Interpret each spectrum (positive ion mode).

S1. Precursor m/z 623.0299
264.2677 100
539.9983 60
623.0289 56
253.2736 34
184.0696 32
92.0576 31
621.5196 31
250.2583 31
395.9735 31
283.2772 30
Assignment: No formula scored well. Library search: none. tR 556 s.

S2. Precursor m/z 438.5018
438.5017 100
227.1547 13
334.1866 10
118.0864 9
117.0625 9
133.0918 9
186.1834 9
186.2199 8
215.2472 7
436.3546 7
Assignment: Best ion formula, uncertain: C30H64N+. A better scan would help confirm this. tR 593 s.

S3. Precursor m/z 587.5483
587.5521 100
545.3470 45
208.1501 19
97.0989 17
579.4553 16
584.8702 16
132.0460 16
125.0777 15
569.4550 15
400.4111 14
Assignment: Best ion formula, uncertain: C36H72N2NaO2+. Another ion of the same compound would help confirm this. Much of the strong signal is not assigned to this ion. tR 606 s.

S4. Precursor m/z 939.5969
939.5986 100 C56H84NaO10+ precursor
879.7607 17
638.3536 16
637.3027 15
177.1128 14
527.3030 14 C31H43O7+
571.4728 13
415.1948 13
472.2634 13
655.4370 13
Assignment: Best ion formula, uncertain: C56H84NaO10+. Another ion of the same compound would help confirm this. Confidence 0.79. tR 605 s.

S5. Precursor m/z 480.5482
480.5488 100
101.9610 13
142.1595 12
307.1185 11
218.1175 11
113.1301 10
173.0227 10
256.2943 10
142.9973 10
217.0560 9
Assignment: Best ion formula, uncertain: C33H70N+. A better scan would help confirm this. tR 590 s.

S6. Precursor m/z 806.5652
184.0745 100
738.5477 24 C42H77NO7P+ (C4H4O lost)
146.9837 23 C4H4O4P+
745.4717 14
204.1326 11
123.1200 11
210.9959 11
804.5254 11
751.1340 10
87.0443 10 C4H7O2+
Assignment: Tentatively the lipid PC 38:6 (C46H80NO8P, [M+H]+). A better scan would help confirm this. Confidence 0.53. tR 643 s.

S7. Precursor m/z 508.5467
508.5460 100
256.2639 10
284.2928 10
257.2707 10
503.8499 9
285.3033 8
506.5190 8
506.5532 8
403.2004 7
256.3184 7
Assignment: Best ion formula, uncertain: C34H70NO+. tR 634 s.

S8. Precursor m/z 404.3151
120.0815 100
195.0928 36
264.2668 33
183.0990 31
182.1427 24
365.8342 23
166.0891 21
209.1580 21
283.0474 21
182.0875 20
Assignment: Tentatively Phe-C16:0, CCCCCCCCCCCCCCCC(=O)NC(Cc1ccccc1)C(=O)O or a related isomer (C25H41NO3, [M+H]+). Much of the strong signal is not assigned to this ion. tR 530 s.

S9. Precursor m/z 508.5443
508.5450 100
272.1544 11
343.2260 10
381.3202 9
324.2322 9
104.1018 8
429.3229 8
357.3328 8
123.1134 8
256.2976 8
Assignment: Best ion formula, uncertain: C34H70NO+. tR 548 s.

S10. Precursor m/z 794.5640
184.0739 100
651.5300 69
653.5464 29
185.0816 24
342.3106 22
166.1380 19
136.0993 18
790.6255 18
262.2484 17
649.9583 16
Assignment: Mass differences fit C2H8NO4P to 653.5464. No formula scored well. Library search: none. tR 571 s.

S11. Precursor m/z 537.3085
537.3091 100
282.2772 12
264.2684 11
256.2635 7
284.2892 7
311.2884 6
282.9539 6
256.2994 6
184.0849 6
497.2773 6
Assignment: Best ion formula, uncertain: C31H47NaO4P+. Another ion of the same compound would help confirm this. tR 572 s.

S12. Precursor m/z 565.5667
282.2791 100 C18H36NO+
310.3083 63 C20H40NO+
311.3174 32
281.2939 23 C18H37N2+
299.3041 22 C18H39N2O+
327.3357 21 C20H43N2O+
284.2880 19
309.3246 18 C20H41N2+
520.5834 14
273.1034 12
Assignment: Best ion formula, uncertain: C36H73N2O2+. Confidence 0.59. tR 650 s.
Candidates for C36H72N2O2 [M+H]+, with the chance of each: N-[2-(hexadecanoylamino)ethyl]octadecanamide, CCCCCCCCCCCCCCCCCC(=O)NCCNC(=O)CCCCCCCCCCCCCCC (29%); N-[4-(hexadecanoylamino)butyl]hexadecanamide, CCCCCCCCCCCCCCCC(=O)NCCCCNC(=O)CCCCCCCCCCCCCCC (6%); none of these (65%)

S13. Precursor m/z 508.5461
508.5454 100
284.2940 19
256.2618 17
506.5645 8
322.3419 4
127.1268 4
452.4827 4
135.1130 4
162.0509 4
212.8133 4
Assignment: Best ion formula, uncertain: C34H70NO+. tR 605 s.

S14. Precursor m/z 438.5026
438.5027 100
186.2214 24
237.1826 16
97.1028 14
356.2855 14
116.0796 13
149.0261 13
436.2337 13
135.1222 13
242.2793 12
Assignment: Best ion formula, uncertain: C30H64N+. A better scan would help confirm this. tR 642 s.

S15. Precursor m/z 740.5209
603.5358 100 C39H71O4+ (C2H4NO4P lost)
599.5016 71 C39H67O4+ (C2H8NO4P lost)
600.5061 47
184.0776 41
313.2711 27
740.5242 24 C41H75NO8P+ precursor
164.0110 21 C4H7NO4P+
604.5352 18
185.0768 14
601.5170 14 C39H69O4+ (C2H6NO4P lost)
Assignment: Best ion formula, uncertain: C41H75NO8P+. Likely class: Glycerophospholipids. Confidence 0.89. tR 594 s.

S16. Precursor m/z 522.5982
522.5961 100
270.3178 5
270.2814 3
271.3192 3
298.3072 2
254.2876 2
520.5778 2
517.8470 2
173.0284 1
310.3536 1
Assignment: Best ion formula, uncertain: C36H76N+. tR 608 s.

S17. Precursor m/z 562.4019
310.3120 100 C20H40NO+
282.2797 88 C18H36NO+
363.1746 30 C20H28O4P+ (C13H29N lost)
299.3080 27
281.3002 24
327.3338 21
419.2399 18
309.3278 17
283.2845 14
560.5217 12
Assignment: Best ion formula, uncertain: C33H57NO4P+. Confidence 0.52. tR 622 s.
Candidates for C33H53O4P [M+NH4]+, with the chance of each: bis(2,4-ditert-butylphenyl) pentyl phosphate, CCCCCOP(=O)(Oc1ccc(C(C)(C)C)cc1C(C)(C)C)Oc1ccc(C(C)(C)C)cc1C(C)(C)C (12%); none of these (88%)

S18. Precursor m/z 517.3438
363.1741 100 C20H28O4P+ (C11H22 lost)
251.0479 75
307.1094 70 C16H20O4P+
364.1755 31
419.2408 28
515.3541 19
515.4422 18
270.3153 14
252.0547 13
459.3593 12
Assignment: Ion C31H50O4P+, likely [M+H]+ of C31H49O4P; structure open. Likely class: Organic phosphoric acids and derivatives. A better scan would help confirm this. Confidence 0.88. tR 620 s.
Candidates for C31H49O4P [M+H]+, with the chance of each: CC(C)OP(=O)(Oc1ccc(C(C)(C)C)cc1C(C)(C)C)Oc1ccc(C(C)(C)C)cc1C(C)(C)C (in silico) (13%); CCCOP(=O)(Oc1ccc(C(C)(C)C)cc1C(C)(C)C)Oc1ccc(C(C)(C)C)cc1C(C)(C)C (in silico) (6%); none of these (81%)

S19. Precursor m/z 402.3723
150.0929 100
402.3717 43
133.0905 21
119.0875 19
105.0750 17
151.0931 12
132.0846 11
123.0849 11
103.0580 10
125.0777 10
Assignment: Best ion formula, uncertain: C27H48NO+. A better scan would help confirm this. Much of the strong signal is not assigned to this ion. tR 650 s.

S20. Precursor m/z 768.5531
627.5377 100 C41H71O4+ (C2H8NO4P lost)
164.0109 48 C4H7NO4P+
184.0753 48 C12H10NO+
195.0035 48
625.5156 32
341.3057 31 C21H41O3+
626.5311 21
83.9138 20
120.9660 19
137.1356 18
Assignment: Best ion formula, uncertain: C43H79NO8P+. Likely class: Glycerophospholipids. Confidence 0.77. tR 623 s.

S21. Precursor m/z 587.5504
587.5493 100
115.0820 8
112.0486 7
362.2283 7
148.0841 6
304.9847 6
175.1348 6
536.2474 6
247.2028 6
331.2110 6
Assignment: Best ion formula, uncertain: C36H72N2NaO2+. Another ion of the same compound would help confirm this. tR 647 s.

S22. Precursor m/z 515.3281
403.2029 100 C23H32O4P+ (C8H16 lost)
347.1422 51 C19H24O4P+ (C12H24 lost)
291.0793 39 C15H16O4P+
404.2087 32
348.1443 17
459.2689 15 C27H40O4P+ (C4H8 lost)
197.0340 11
123.1179 10 C9H15+
460.2664 10
475.3515 9
Assignment: Ion C31H48O4P+, likely [M+H]+ of C31H47O4P; structure open. Confidence 0.84. tR 573 s.
Candidates for C31H47O4P [M+H]+, with the chance of each: CC(=O)CP(=O)(Oc1ccc(C(C)(C)C)cc1C(C)(C)C)Oc1ccc(C(C)(C)C)cc1C(C)(C)C (in silico) (6%); CC(C)(C)c1cc2c(c(C(C)(C)C)c1)OP(=O)(O)Oc1c(cc(C(C)(C)C)cc1C(C)(C)C)CCC2 (6%); none of these (88%)

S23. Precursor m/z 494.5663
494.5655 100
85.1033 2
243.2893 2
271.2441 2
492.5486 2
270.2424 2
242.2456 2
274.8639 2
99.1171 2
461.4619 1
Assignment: Best ion formula, uncertain: C34H72N+. tR 608 s.

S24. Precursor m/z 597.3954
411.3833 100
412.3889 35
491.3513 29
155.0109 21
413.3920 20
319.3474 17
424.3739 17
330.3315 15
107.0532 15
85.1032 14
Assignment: Tentatively the lipid LPS 23:0 (C29H58NO9P, [M+H]+). The selected precursor is its M+1 isotope peak. Confidence 0.58. tR 555 s.

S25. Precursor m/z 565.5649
310.3130 100 C20H40NO+
282.2809 92 C18H36NO+
283.2830 31
425.3986 31
311.3108 21
281.2930 18 C18H37N2+
312.3250 18 C20H42NO+
563.3828 17
282.3142 17 C19H40N+
133.0874 14
Assignment: Tentatively N-[2-(hexadecanoylamino)ethyl]octadecanamide, CCCCCCCCCCCCCCCCCC(=O)NCCNC(=O)CCCCCCCCCCCCCCC or a related isomer (C36H72N2O2, [M+H]+). A better scan would help confirm this. Confidence 0.69. tR 608 s.
Candidates for C36H72N2O2 [M+H]+, with the chance of each: N-[2-(hexadecanoylamino)ethyl]octadecanamide, CCCCCCCCCCCCCCCCCC(=O)NCCNC(=O)CCCCCCCCCCCCCCC (69%); none of these (31%)

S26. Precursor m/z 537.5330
282.2799 100 C18H36NO+
283.2888 19
97.1008 19 C7H13+
299.3060 13 C18H39N2O+
311.2953 11 C20H39O2+
535.5994 11
224.2310 10
300.2944 10
318.7932 10
154.1211 9
Assignment: Best ion formula, uncertain: C34H69N2O2+. A better scan would help confirm this. Confidence 0.77. tR 618 s.
Candidates for C34H68N2O2 [M+H]+, with the chance of each: N-[2-(hexadecanoylamino)ethyl]hexadecanamide, CCCCCCCCCCCCCCCC(=O)NCCNC(=O)CCCCCCCCCCCCCCC (21%); 2-hexyl-N-[2-(2-hexyldecanoylamino)ethyl]decanamide, CCCCCCCCC(CCCCCC)C(=O)NCCNC(=O)C(CCCCCC)CCCCCCCC (3%); none of these (76%)

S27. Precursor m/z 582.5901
282.2783 100 C18H36NO+
299.3046 36 C18H39N2O+
281.2896 19
283.2821 19
537.5377 14 C34H69N2O2+ (C2H7N lost)
277.2513 12
462.4009 12
538.5403 12
253.2675 12
274.2571 11
Assignment: Best ion formula, uncertain: C36H76N3O2+. Another ion of the same compound would help confirm this. Confidence 0.73. tR 629 s.

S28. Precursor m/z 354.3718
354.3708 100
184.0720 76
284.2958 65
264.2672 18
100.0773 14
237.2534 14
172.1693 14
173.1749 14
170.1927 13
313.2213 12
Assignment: No formula scored well. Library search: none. tR 614 s.

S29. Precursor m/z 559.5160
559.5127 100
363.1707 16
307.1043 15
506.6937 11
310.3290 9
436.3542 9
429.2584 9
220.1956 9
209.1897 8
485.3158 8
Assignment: Best ion formula, uncertain: C34H68N2NaO2+. Another ion of the same compound would help confirm this. tR 623 s.

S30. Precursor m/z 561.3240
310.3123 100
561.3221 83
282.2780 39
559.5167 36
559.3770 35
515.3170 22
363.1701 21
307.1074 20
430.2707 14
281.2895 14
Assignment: Mass differences fit CH2O2 to 515.3170. No formula scored well. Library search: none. tR 620 s.

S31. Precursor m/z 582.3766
397.3681 100 C25H49O3+ (C3H8NO6P lost)
398.3721 36
155.0133 20
410.3563 18
477.3367 17 C25H50O6P+ (C3H7NO3 lost)
98.9849 13 H4O4P+
264.2666 11 C18H34N+
399.3826 11 C25H51O3+ (C3H6NO6P lost)
227.1667 11
439.4111 11
Assignment: Likely the lipid LPS 22:0 (C28H56NO9P, [M+H]+). Confidence 0.75. tR 525 s.

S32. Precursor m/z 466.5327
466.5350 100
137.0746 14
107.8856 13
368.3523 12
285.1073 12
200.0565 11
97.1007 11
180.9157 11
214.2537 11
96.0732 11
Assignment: Best ion formula, uncertain: C32H68N+. A better scan would help confirm this. tR 540 s.

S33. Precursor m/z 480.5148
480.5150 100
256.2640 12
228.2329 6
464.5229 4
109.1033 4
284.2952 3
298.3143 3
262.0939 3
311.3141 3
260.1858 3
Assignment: Best ion formula, uncertain: C32H66NO+. tR 636 s.

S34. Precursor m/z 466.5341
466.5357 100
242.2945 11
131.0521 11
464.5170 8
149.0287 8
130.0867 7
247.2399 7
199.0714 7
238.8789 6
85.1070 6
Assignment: Best ion formula, uncertain: C32H68N+. A better scan would help confirm this. tR 571 s.

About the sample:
Organism listed for the study: Homo sapiens
Mass spectrometer: maXis
Preparation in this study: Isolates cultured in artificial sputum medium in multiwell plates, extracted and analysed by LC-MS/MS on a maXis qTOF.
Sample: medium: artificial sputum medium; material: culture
Data set: CF Strains ASM Media
